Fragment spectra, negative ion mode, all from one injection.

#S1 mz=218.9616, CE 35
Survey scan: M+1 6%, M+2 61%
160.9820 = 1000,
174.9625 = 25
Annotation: Ion formula probably C8H5Cl2O3-. A better scan would help confirm this. Much of the strong signal is not assigned to this ion. Elutes at 53.4 min.

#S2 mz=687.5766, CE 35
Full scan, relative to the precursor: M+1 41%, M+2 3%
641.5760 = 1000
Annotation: Likely inorganic or metal-containing ion. A better scan would help confirm this. Elutes at 53.4 min.

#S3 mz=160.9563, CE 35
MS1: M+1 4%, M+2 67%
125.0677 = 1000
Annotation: The ion is C6H3Cl2O-. Possibly formed in the source. Much of the strong signal is not assigned to this ion. Elutes at 53.4 min.

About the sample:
Listed for the study as a whole: Jatropha curcas, blank sample
Mass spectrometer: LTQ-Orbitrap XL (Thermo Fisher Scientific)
This injection: tissue: fruit; isolate: KDRI2022_SE15_JC0002; dev stage: stage 2; organism: Jatropha curcas
Title: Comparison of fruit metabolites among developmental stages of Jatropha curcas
